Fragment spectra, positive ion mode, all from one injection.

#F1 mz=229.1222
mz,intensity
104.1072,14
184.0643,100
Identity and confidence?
Mass differences fit C2H7N to 184.0643. Fragments with one fitting formula: 104.1072 C5H14NO+. Formula candidates: C10H18ClN4+ 0.09. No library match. Retention 4.6 min. CE 30.

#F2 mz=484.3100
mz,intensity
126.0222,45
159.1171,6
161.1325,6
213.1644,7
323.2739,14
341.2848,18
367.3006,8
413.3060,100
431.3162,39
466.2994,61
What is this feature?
Ion formula C26H46NO5S+; adduct and structure open. Retention 4.6 min. CE 30.

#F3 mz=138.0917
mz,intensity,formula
95.0732,1,
110.0603,6,C6H8NO+
123.0683,3,C7H9NO+•
138.0917,100,precursor
Best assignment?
Likely formula C8H11NO ([M+H]+, ion C8H12NO+). (p = 0.76). Retention 4.6 min. CE 30.
Chance of each structure for C8H11NO [M+H]+: 2-Ethyl-3-hydroxy-6-methylpyridine, CCc1nc(C)ccc1O, p=0.07; p-phenetidine, CCOc1ccc(N)cc1, p=0.05; none of these, p=0.88

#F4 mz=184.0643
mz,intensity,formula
86.0966,3,
104.1072,89,C5H14NO+
184.0643,100,precursor
Which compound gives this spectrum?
Tentatively choline sulfate, C[N+](C)(C)CCOS(=O)(=O)[O-] (C5H13NO4S, [M+H]+). Likely class: Organic sulfuric acids and derivatives. (p = 0.63). Retention 4.6 min. CE 30.
Chance of each structure for C5H13NO4S [M+H]+: choline sulfate, C[N+](C)(C)CCOS(=O)(=O)[O-], p=0.63; CCCNCCOS(=O)(=O)O (in silico), p=0.05; none of these, p=0.32

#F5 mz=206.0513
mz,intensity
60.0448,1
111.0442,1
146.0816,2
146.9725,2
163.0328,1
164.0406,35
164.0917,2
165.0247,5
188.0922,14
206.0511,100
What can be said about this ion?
Mass differences fit C2H2O to 164.0406. No confident formula. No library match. Retention 4.6 min. CE 30.

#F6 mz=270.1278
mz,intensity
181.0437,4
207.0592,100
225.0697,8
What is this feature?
Formula candidates: C12H20N3O2S+ 0.83. Top candidate: [M+H]+ of C12H19N3O2S. If C12H20N3O2S+: main product ions: 225.0697 C10H13N2O2S+, 207.0592 C10H11N2OS+. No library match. Retention 4.7 min. CE 30.

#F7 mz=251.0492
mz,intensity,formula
59.0495,4,C3H7O+
163.0327,37,C8H7N2S+
164.0174,5,C8H6NOS+
205.0435,100,C10H9N2OS+
206.0513,45,C10H10N2OS+•
223.0539,12,C10H11N2O2S+
251.0494,8,precursor
Annotation?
Likely formula C11H10N2O3S ([M+H]+, ion C11H11N2O3S+). (p = 0.86). Retention 4.7 min. CE 30.

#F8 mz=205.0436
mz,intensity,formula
163.0328,100,C8H7N2S+
164.0168,11,C8H6NOS+
205.0435,66,precursor
Identity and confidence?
Likely formula C10H8N2OS ([M+H]+, ion C10H9N2OS+). A better scan would help confirm this. (p = 0.73). Retention 4.7 min. CE 30.

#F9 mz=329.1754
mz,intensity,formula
123.0443,3,C7H7O2+
137.0600,3,C8H9O2+
147.0444,42,C9H7O2+
148.0477,35,
213.0910,3,C14H13O2+
237.1292,3,
251.1095,3,
275.1435,2,C20H19O+
293.1537,8,C20H21O2+
329.1759,100,precursor
Annotation?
Likely formula C20H24O4 ([M+H]+, ion C20H25O4+). (p = 0.78). Retention 4.7 min. CE 30.

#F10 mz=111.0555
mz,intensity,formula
70.0653,9,
82.0527,28,
83.0606,45,C4H7N2+
111.0556,100,precursor
Best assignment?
Likely Imidazole-4-acetaldehyde, O=CCc1c[nH]cn1 (C5H6N2O, [M+H]+). Likely class: Azoles. (p = 0.73). Retention 4.7 min. CE 30.
Chance of each structure for C5H6N2O [M+H]+: Imidazole-4-acetaldehyde, O=CCc1c[nH]cn1, p=0.73; none of these, p=0.27

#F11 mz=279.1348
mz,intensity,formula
86.0602,20,C4H8NO+
114.0552,18,C5H8NO2+
120.0810,100,C8H10N+
149.0241,8,C8H5O3+
166.0866,82,C9H12NO2+
Best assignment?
Likely 2-(2-acetamidopropanoylamino)-3-phenylpropanoic acid, CC(=O)NC(C)C(=O)NC(Cc1ccccc1)C(=O)O or a close isomer (C14H18N2O4, [M+H]+). Likely class: Carboxylic acids and derivatives. (p = 0.74). Retention 4.7 min. CE 30.
Chance of each structure for C14H18N2O4 [M+H]+: 2-(2-acetamidopropanoylamino)-3-phenylpropanoic acid, CC(=O)NC(C)C(=O)NC(Cc1ccccc1)C(=O)O, p=0.74; none of these, p=0.26

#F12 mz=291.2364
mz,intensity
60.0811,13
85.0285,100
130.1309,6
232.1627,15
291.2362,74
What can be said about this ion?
Mass differences fit C3H9N to 232.1627. Fragments with one fitting formula: 85.0285 C4H5O2+, 60.0811 C3H10N+. Possible markers: 85.0285 (the acylcarnitine marker). No confident formula. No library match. Retention 4.8 min. CE 30.

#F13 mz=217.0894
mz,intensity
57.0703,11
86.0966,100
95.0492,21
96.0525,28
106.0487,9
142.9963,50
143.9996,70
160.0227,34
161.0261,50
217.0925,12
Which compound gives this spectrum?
Likely magnesium adduct ion: MgC4H16N3O4Na+. (p = 0.55). Retention 4.8 min. CE 30.

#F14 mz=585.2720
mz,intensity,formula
225.1027,3,
238.1103,11,C15H14N2O+•
239.1182,4,
241.1333,6,C15H17N2O+
253.1341,100,C16H17N2O+
254.1413,13,C16H18N2O+•
345.1454,52,C18H21N2O5+
585.2722,15,precursor
Identity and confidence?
Likely formula C33H36N4O6 ([M+H]+, ion C33H37N4O6+). (p = 0.92). Retention 4.8 min. CE 30.
Chance of each structure for C33H36N4O6 [M+H]+: C=CC1=C(C)C(=Cc2[nH]c(Cc3[nH]c(C=C4NC(=O)C(C)=C4CCC(=O)O)c(CCC(=O)O)c3C)c(C)c2C=C)NC1=O, p=0.14; C=CC1=C(C)C(=O)NC1=Cc1[nH]c(Cc2[nH]c(C=C3NC(=O)C(C)=C3CCC(=O)O)c(CCC(=O)O)c2C)c(C=C)c1C, p=0.07; C=C=c1c(C)c(O)[nH]c1=Cc1[nH]c(Cc2[nH]c(C=c3[nH]c(O)c(C)c3=CCC(=O)O)c(CCC(=O)O)c2C)c(C)c1C=C, p=0.04; none of these, p=0.75

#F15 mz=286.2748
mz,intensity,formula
56.0499,6,C3H6N+
57.0702,3,
69.0701,4,
81.0700,3,
83.0855,3,
95.0855,4,C7H11+
112.0507,4,
238.2535,13,C16H32N+
250.2538,8,C17H32N+
268.2643,100,C17H34NO+
Annotation?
Likely formula C17H35NO2 ([M+H]+, ion C17H36NO2+). Likely class: Organooxygen compounds. (p = 0.98). Retention 4.8 min. CE 30.

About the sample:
Organism or sample type: Homo sapiens
Instrument: Thermo Q Exactive Plus Orbitrap
Material: jejunum lumen supernatant
Method: HILIC, positive mode
Time: time point 13
Sample metadata: factor: Time point 13
Dataset: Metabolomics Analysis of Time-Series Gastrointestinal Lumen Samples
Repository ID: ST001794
